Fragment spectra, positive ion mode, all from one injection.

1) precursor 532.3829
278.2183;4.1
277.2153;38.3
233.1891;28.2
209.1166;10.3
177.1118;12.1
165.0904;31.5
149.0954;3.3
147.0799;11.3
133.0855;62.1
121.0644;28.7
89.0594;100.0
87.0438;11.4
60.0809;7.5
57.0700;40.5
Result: Likely CC(C)(C)CC(C)(C)c1ccc(OCCOCCOCCOCCOCCOCCOCCO)cc1 (C28H50O8, [M+NH4]+). Class: Benzene and substituted derivatives. Eluted at 16.8 min.
Peaks: m/z 277.2153 C18H29O2+ (*CCOCCOc1ccc(C(C)(C)CC(C)(C)C)cc1) | m/z 233.1891 C16H25O+ (*CCOc1ccc(C(C)(C)CC(C)(C)C)cc1) | m/z 209.1166 C12H17O3+ | m/z 165.0904 C10H13O2+ | m/z 147.0799 C10H11O+ | m/z 121.0644 C8H9O+ | m/z 87.0438 C4H7O2+ | m/z 57.0700 C4H9+ (*C(C)(C)C)
Possible structures for C28H50O8 [M+NH4]+ (probability): CC(C)(C)CC(C)(C)c1ccc(OCCOCCOCCOCCOCCOCCOCCO)cc1 78% | other 22%

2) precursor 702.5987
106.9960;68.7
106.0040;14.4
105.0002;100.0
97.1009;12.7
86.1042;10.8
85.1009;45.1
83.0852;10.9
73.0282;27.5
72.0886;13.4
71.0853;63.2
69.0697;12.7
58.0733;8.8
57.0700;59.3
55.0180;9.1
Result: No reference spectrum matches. Formula: undetermined. By mass alone: 97.1009 C7H13+, 85.1009 C6H13+, 83.0852 C6H11+, 73.0282 C3H5O2+, 71.0853 C5H11+, 69.0697 C5H9+, 57.0700 C4H9+, 55.0180 C3H3O+. Eluted at 16.8 min.

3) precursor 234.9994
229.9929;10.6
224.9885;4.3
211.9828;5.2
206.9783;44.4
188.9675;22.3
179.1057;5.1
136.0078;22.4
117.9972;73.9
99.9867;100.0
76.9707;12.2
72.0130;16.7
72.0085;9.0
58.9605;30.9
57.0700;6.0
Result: Likely inorganic or metal-containing ion. Eluted at 16.8 min.

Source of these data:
Source: Staphylococcus aureus
Mass spectrometer: Q Exactive Plus
Study design: Staphylococcus aureus lipoprotein Lpl1 from strain SA113 was digested with trypsin and the resulting lipopeptides analysed by LC-MS/MS to determine their lipid moiety structures (diacyl and triacyl).
Extract: trypsin digest in MeOH/H2O 1:1
Material: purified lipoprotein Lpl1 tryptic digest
Strain: SA113
Study: Staphylococcus aureus lipopeptides
Keywords: Staphylococcus aureus, lipopeptides, septic arthritis
